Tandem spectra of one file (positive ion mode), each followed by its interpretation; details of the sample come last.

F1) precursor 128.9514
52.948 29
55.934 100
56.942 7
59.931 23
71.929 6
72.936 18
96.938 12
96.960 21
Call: Likely inorganic or metal-containing ion. (p = 0.80).

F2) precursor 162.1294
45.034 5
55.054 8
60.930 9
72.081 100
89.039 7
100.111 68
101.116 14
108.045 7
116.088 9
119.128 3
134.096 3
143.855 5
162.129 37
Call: Small ions: 100.111 C6H14N+, 89.039 C7H5+, 55.054 C4H7+. Formula: undetermined. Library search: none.

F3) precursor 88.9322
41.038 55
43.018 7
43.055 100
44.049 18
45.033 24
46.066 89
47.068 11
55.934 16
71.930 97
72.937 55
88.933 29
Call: Reads as iron adduct ion (FeHO2+). (p = 0.97).

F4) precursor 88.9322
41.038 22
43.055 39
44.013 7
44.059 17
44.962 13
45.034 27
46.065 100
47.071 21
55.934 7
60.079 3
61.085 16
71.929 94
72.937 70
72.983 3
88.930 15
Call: Reads as iron adduct ion (FeHO2+). (p = 0.97).

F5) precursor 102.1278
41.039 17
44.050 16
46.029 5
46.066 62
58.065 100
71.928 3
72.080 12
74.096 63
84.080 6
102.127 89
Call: Likely Triethylamine, CCN(CC)CC (C6H15N, [M+H]+). (p = 0.80).
Ranked candidates for C6H15N [M+H]+: Triethylamine, CCN(CC)CC, p=80%; not listed, p=20%
Peak assignments: 41.039: C3H5+; 44.050: C2H6N+; 46.066: C2H8N+; 58.065: C3H8N+; 72.080: C4H10N+; 74.096: C4H12N+; 102.127: precursor

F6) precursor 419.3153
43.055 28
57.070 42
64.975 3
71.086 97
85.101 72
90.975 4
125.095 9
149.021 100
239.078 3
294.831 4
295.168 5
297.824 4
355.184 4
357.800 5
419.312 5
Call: Ion formula probably C26H43O4+. This spectrum alone may not be enough to confirm it. (p = 0.74).
Peak assignments: 57.070: C4H9+; 71.086: C5H11+; 85.101: C6H13+; 419.312: precursor

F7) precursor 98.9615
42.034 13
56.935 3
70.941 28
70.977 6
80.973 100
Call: Likely inorganic or metal-containing ion. (p = 0.80).

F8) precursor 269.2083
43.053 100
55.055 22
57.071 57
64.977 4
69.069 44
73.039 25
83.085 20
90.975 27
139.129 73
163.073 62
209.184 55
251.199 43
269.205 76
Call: Small ions: 55.055 C4H7+, 43.053 C3H7+. Formula: undetermined. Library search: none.

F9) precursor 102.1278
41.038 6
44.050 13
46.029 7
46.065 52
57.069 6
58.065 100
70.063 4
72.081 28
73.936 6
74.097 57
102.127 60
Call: Likely Triethylamine, CCN(CC)CC (C6H15N, [M+H]+). Class: Organonitrogen compounds. (p = 0.80).
Ranked candidates for C6H15N [M+H]+: Triethylamine, CCN(CC)CC, p=80%; not listed, p=20%
Peak assignments: 41.038: C3H5+; 44.050: C2H6N+; 46.065: C2H8N+; 57.069: C4H9+; 58.065: C3H8N+; 72.081: C4H10N+; 74.097: C4H12N+; 102.127: precursor

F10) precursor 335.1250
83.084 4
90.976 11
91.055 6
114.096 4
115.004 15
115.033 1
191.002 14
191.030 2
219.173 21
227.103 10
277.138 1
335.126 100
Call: Ion formula probably C19H20NaO4+.

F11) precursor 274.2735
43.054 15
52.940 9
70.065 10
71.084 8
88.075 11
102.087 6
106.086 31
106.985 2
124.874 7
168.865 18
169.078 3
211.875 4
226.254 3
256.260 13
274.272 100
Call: Small ions: 106.086 C4H12NO2+, 88.075 C4H10NO+, 70.065 C4H8N+, 43.054 C3H7+. Commonly read as 70.065 (proline immonium), though other structures fit. Formula: undetermined. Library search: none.

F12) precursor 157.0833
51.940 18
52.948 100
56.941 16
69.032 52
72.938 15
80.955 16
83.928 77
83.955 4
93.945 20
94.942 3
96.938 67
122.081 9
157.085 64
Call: Likely inorganic or metal-containing ion. (p = 0.80).

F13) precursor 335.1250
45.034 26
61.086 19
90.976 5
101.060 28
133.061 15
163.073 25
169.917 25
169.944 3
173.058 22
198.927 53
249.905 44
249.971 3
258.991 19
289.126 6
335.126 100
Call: Small ions: 101.060 C5H9O2+, 45.034 C2H5O+. Formula: undetermined. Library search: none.

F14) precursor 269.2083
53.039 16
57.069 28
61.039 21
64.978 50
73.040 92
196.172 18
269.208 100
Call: Small ions: 57.069 C4H9+, 53.039 C4H5+. Formula: undetermined. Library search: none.

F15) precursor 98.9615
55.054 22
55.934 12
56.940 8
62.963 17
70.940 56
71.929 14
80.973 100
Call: Likely inorganic or metal-containing ion. (p = 0.80).

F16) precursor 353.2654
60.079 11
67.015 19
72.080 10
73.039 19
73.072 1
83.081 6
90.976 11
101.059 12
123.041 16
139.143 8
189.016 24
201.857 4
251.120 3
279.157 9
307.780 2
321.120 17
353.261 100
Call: Small ions: 73.039 C2H5N2O+, 72.080 C4H10N+. Formula: undetermined. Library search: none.

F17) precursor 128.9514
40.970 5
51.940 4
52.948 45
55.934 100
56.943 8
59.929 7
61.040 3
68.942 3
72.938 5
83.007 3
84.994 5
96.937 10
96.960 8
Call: Likely inorganic or metal-containing ion. (p = 0.80).

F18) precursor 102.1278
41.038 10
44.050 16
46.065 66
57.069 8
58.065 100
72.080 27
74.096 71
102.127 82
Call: Likely Triethylamine, CCN(CC)CC (C6H15N, [M+H]+). (p = 0.80).
Ranked candidates for C6H15N [M+H]+: Triethylamine, CCN(CC)CC, p=80%; not listed, p=20%
Peak assignments: 41.038: C3H5+; 44.050: C2H6N+; 46.065: C2H8N+; 57.069: C4H9+; 58.065: C3H8N+; 72.080: C4H10N+; 74.096: C4H12N+; 102.127: precursor

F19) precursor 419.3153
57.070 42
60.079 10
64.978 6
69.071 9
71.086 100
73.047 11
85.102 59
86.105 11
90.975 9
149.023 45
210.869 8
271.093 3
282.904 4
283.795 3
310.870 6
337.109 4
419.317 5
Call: Ion formula probably C26H43O4+. This spectrum alone may not be enough to confirm it. (p = 0.76).
Peak assignments: 57.070: C4H9+; 71.086: C5H11+; 85.102: C6H13+; 149.023: C8H5O3+; 419.317: precursor

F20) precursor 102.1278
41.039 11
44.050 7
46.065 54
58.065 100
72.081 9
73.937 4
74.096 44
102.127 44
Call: Likely Triethylamine, CCN(CC)CC (C6H15N, [M+H]+). Class: Organonitrogen compounds. (p = 0.80).
Ranked candidates for C6H15N [M+H]+: Triethylamine, CCN(CC)CC, p=80%; not listed, p=20%
Peak assignments: 41.039: C3H5+; 44.050: C2H6N+; 46.065: C2H8N+; 58.065: C3H8N+; 72.081: C4H10N+; 74.096: C4H12N+; 102.127: precursor

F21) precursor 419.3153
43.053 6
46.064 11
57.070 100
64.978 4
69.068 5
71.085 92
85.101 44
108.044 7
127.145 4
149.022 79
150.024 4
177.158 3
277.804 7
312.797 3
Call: Small ions: 108.044 C6H6NO+, 85.101 C6H13+, 71.085 C5H11+, 57.070 C4H9+, 46.064 C2H8N+. Formula: undetermined. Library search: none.

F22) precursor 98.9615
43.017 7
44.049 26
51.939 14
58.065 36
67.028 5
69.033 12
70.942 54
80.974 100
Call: Likely inorganic or metal-containing ion. (p = 0.80).

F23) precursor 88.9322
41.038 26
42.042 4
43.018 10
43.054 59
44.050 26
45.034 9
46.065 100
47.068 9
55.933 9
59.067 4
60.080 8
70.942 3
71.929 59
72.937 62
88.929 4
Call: Reads as iron adduct ion (FeHO2+). (p = 0.97).

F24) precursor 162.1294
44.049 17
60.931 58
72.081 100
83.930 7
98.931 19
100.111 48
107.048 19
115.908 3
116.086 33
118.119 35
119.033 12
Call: Losses from the precursor: C2H6O to 116.086. Small ions: 72.081 C4H10N+, 44.049 C2H6N+. Formula: undetermined. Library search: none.

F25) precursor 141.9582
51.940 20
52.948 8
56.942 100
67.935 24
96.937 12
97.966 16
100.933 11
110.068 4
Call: Likely inorganic or metal-containing ion. (p = 0.80).

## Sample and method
Sample origin: Homo sapiens
Instrument: 6545 Q-TOF LC/MS
Study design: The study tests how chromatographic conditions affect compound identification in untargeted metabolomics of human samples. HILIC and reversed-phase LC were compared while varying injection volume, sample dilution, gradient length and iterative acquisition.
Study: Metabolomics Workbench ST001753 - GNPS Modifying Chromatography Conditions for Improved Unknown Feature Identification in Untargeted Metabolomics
